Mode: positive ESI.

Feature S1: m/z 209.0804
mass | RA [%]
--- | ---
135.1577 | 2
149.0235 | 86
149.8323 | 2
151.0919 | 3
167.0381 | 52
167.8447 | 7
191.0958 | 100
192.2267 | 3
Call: Best ion formula, uncertain: C11H13O4+. Much of the strong signal is not assigned to this ion. Eluted at 52.7 min.

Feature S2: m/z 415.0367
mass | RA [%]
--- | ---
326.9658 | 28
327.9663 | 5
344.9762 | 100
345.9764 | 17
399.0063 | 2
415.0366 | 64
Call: Reads as inorganic or metal-containing ion. Confidence 0.80. Eluted at 54.9 min.

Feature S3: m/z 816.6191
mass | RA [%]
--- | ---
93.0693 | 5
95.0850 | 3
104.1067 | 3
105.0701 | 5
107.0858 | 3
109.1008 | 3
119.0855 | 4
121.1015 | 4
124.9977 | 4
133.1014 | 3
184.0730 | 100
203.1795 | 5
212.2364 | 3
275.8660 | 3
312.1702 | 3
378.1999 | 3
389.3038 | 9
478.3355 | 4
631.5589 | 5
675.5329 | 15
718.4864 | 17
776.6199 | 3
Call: Likely the lipid SM 39:4;O4 (C44H83N2O8P, [M+NH4]+). Confidence 0.72. Eluted at 53.3 min.
Fragment ions: 93.0693: C7H9+ | 105.0701: C8H9+ | 121.1015: C9H13+ | 184.0730: C5H15NO4P+ | 203.1795: C15H23+ | 389.3038: C25H41O3+ | 675.5329: C38H76O7P+

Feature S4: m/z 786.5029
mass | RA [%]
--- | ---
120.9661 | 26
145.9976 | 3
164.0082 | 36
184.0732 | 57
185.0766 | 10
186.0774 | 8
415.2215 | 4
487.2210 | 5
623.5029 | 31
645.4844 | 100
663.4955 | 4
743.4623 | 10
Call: Best ion formula, uncertain: C43H74NNaO8P+. Likely class: Glycerophospholipids. Confidence 0.77. Eluted at 52.6 min.
Fragment ions: 164.0082: C2H8NNaO4P+ | 415.2215: C19H37NaO6P+ | 487.2210: C25H37NaO6P+ | 645.4844: C41H66NaO4+ | 743.4623: C41H69NaO8P+

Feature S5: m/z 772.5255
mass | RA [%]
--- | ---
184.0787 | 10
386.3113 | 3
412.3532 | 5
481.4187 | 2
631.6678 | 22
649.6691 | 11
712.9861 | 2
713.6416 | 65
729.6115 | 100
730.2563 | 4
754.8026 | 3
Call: Best ion formula, uncertain: C43H76NNaO7P+. This scan alone may not settle the call. Much of the strong signal is not assigned to this ion. Eluted at 55.5 min.

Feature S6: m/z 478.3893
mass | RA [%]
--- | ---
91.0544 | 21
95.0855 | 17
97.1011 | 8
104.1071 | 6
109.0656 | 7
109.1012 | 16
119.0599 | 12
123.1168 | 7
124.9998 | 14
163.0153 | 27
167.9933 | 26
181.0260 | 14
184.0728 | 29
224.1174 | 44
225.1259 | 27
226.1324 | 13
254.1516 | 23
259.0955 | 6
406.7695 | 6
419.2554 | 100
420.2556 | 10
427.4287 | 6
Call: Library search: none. Formula: undetermined. By mass alone: 123.1168 C9H15+, 119.0599 C7H7N2+, 109.1012 C8H13+, 109.0656 C7H9O+, 104.1071 C5H14NO+, 97.1011 C7H13+, 95.0855 C7H11+, 91.0544 C7H7+. Eluted at 56.1 min.

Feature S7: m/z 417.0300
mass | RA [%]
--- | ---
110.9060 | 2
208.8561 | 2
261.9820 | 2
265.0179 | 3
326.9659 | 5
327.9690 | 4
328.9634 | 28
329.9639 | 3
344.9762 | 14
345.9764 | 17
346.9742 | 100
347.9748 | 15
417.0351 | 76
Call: Reads as inorganic or metal-containing ion. Confidence 0.80. Eluted at 54.9 min.

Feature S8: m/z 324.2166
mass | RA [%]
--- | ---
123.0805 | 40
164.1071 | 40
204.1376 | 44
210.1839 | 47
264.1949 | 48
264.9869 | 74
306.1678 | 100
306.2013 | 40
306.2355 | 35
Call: Best ion formula, uncertain: C18H30NO4+. Eluted at 54.5 min.

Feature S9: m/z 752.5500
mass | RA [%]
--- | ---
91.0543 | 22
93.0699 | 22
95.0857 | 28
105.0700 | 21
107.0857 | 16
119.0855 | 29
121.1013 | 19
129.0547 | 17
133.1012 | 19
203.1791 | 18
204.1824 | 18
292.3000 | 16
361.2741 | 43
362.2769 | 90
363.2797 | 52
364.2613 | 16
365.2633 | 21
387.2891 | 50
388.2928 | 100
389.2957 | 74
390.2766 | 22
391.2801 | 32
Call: Best ion formula, uncertain: C43H77NO7P+. What was isolated is the M+2 isotope of that ion. Confidence 0.80. Eluted at 55.5 min.

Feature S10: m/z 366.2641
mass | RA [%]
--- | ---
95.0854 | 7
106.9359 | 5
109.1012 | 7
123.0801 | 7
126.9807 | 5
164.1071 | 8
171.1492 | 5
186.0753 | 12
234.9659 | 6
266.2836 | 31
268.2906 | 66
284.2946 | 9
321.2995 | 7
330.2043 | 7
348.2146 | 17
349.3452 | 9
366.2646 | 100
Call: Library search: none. Formula: undetermined. By mass alone: 109.1012 C8H13+, 95.0854 C7H11+. Eluted at 55.4 min.

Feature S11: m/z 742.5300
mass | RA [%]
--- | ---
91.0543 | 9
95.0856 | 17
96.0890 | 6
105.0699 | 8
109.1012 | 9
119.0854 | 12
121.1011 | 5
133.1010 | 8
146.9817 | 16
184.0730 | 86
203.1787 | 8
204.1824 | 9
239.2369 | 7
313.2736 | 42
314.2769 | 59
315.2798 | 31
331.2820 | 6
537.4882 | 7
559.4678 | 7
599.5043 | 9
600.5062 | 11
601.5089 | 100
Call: Best ion formula, uncertain: C41H75NO8P+. What was isolated is the M+2 isotope of that ion. Confidence 0.53. Eluted at 53.1 min.

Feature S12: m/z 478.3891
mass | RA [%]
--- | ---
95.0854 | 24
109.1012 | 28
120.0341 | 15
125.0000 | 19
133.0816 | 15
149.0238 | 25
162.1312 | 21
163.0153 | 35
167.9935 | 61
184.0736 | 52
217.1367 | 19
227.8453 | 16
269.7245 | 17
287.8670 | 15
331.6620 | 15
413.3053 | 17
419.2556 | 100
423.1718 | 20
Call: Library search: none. Formula: undetermined. By mass alone: 109.1012 C8H13+, 95.0854 C7H11+. Eluted at 52.5 min.

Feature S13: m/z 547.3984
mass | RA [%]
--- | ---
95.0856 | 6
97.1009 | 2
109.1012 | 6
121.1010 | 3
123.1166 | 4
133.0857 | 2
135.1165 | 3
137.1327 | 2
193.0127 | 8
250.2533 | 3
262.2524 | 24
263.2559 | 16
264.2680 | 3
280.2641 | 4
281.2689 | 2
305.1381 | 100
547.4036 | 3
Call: [M+H]+ of C33H54O6; a weak lead is trioctyl benzene-1,2,4-tricarboxylate, CCCCCCCCOC(=O)c1ccc(C(=O)OCCCCCCCC)c(C(=O)OCCCCCCCC)c1 or something close to it. Likely class: Benzene and substituted derivatives. Confidence 0.50. Eluted at 56.3 min.
Chance of each structure for C33H54O6 [M+H]+: trioctyl benzene-1,2,4-tricarboxylate, CCCCCCCCOC(=O)c1ccc(C(=O)OCCCCCCCC)c(C(=O)OCCCCCCCC)c1 (0.18) | Tris(2-ethylhexyl)trimellitate, CCCCC(CC)COC(=O)c1ccc(C(=O)OCC(CC)CCCC)c(C(=O)OCC(CC)CCCC)c1 (0.13) | tris(6-methylheptyl) benzene-1,2,4-tricarboxylate, CC(C)CCCCCOC(=O)c1ccc(C(=O)OCCCCCC(C)C)c(C(=O)OCCCCCC(C)C)c1 (0.05) | not listed (0.64)
Fragment ions: 95.0856: C7H11+ | 109.1012: C8H13+ | 193.0127: C9H5O5+ | 305.1381: C17H21O5+ | 547.4036: C33H55O6+ (precursor)

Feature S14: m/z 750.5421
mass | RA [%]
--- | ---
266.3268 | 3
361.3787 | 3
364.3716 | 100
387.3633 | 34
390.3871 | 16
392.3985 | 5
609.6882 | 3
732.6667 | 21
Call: Likely the lipid PE 38:4 (C43H78NO8P, [M+H-H2O]+). Confidence 0.73. Eluted at 56.5 min.
Fragment ions: 387.3633: C27H47O+

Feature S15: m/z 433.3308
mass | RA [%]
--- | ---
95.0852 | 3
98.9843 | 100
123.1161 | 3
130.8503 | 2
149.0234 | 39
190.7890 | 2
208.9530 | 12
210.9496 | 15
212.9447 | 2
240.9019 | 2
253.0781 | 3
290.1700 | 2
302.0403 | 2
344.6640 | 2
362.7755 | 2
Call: Best ion formula, uncertain: C27H45O4+. Much of the strong signal is not assigned to this ion. Eluted at 52.7 min.

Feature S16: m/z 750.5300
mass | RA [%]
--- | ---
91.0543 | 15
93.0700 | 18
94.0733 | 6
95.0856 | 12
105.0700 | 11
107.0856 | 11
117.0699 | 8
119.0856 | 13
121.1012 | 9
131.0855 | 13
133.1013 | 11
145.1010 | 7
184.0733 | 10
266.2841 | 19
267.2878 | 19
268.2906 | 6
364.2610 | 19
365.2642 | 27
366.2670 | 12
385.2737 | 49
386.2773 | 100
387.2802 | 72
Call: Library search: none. Formula: undetermined. By mass alone: 145.1010 C11H13+, 133.1013 C10H13+, 131.0855 C10H11+, 121.1012 C9H13+, 119.0856 C9H11+, 117.0699 C9H9+, 107.0856 C8H11+, 105.0700 C8H9+, 95.0856 C7H11+, 93.0700 C7H9+, 91.0543 C7H7+. Eluted at 54.4 min.

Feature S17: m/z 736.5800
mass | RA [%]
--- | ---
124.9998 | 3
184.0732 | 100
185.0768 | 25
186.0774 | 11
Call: A weak lead: PC O-32:0;O, C40H82NO8P, [M+H]+. Confidence 0.83. Eluted at 56.2 min.
Fragment ions: 184.0732: C5H15NO4P+

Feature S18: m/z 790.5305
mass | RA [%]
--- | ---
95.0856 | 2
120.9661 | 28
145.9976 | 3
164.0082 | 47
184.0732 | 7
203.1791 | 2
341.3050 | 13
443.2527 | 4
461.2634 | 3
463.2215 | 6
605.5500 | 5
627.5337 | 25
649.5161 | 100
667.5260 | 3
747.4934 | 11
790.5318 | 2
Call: Best ion formula, uncertain: C43H78NNaO8P+. Likely class: Glycerophospholipids. Confidence 0.82. Eluted at 56.5 min.
Fragment ions: 164.0082: C2H8NNaO4P+ | 341.3050: C21H41O3+ | 463.2215: C23H37NaO6P+ | 649.5161: C41H70NaO4+ | 747.4934: C41H73NaO8P+ | 790.5318: C43H78NNaO8P+ (precursor)

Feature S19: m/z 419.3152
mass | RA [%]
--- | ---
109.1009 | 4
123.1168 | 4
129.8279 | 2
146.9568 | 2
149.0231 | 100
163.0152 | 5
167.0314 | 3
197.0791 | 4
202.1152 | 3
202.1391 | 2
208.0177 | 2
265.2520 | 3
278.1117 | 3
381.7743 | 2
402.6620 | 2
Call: [M+H]+ of C26H42O4; a weak lead is Diisononyl phthalate, CC(C)CCCCCCOC(=O)c1ccccc1C(=O)OCCCCCCC(C)C or something close to it. Likely class: Benzene and substituted derivatives. Confidence 0.60. Eluted at 53.2 min.
Chance of each structure for C26H42O4 [M+H]+: Diisononyl phthalate, CC(C)CCCCCCOC(=O)c1ccccc1C(=O)OCCCCCCC(C)C (0.60) | Octyl decyl phthalate, CCCCCCCCCCOC(=O)c1ccccc1C(=O)OCCCCCCCC (0.03) | Dinonyl phthalate, CCCCCCCCCOC(=O)c1ccccc1C(=O)OCCCCCCCCC (0.03) | not listed (0.34)
Fragment ions: 123.1168: C9H15+ | 149.0231: C8H5O3+

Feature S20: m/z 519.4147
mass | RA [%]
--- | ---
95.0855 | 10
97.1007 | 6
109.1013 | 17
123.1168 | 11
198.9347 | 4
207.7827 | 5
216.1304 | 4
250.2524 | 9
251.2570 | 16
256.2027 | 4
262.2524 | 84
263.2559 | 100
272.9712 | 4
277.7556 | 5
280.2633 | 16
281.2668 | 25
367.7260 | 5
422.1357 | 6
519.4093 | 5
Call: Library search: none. Formula: undetermined. By mass alone: 123.1168 C9H15+, 109.1013 C8H13+, 97.1007 C7H13+, 95.0855 C7H11+. Eluted at 52.7 min.

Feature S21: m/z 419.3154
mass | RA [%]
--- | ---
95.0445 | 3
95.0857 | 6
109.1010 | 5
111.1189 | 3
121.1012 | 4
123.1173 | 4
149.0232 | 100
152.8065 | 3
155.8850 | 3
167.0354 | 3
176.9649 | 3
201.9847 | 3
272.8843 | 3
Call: Ion C26H43O4+, likely [M+H]+ of C26H42O4; structure open. Likely class: Benzene and substituted derivatives. Confidence 0.87. Eluted at 54.3 min.
Chance of each structure for C26H42O4 [M+H]+: Diisononyl phthalate, CC(C)CCCCCCOC(=O)c1ccccc1C(=O)OCCCCCCC(C)C (0.30) | 2-(16-methylheptadecoxycarbonyl)benzoic acid, CC(C)CCCCCCCCCCCCCCCOC(=O)c1ccccc1C(=O)O (0.05) | Octyl decyl phthalate, CCCCCCCCCCOC(=O)c1ccccc1C(=O)OCCCCCCCC (0.03) | not listed (0.62)
Fragment ions: 95.0857: C7H11+ | 109.1010: C8H13+ | 121.1012: C9H13+ | 123.1173: C9H15+ | 149.0232: C8H5O3+

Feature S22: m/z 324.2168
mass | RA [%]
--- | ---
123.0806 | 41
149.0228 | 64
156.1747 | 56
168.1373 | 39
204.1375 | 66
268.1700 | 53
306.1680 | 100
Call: Best ion formula, uncertain: C18H30NO4+. Confidence 0.51. Eluted at 52.1 min.
Fragment ions: 123.0806: C8H11O+ | 149.0228: C8H5O3+ | 156.1747: C10H22N+ | 168.1373: C10H18NO+ | 204.1375: C13H18NO+

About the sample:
Sample origin: Mus musculus; MERS coronavirus
Mass spectrometer: LTQ Orbitrap Velos
Preparation in this study: MPLEx chloroform/methanol extraction of lung homogenate; lipid (organic) phase analysed by LC-MS/MS on an LTQ Orbitrap Velos, positive mode, HSS T3 column.
Strain: C57BL/6J-hDPP4
Method: lipidomics LC-MS/MS positive mode, LTQ Orbitrap Velos, HSS T3
Material: lung
Time: day 7
Dose: 5x10^4 pfu
Treatment: icMERS-CoV MA1 infection, 5x10^4 pfu
Title: Mouse lung lipidome response to an icMERS coronavirus MM001
Tags: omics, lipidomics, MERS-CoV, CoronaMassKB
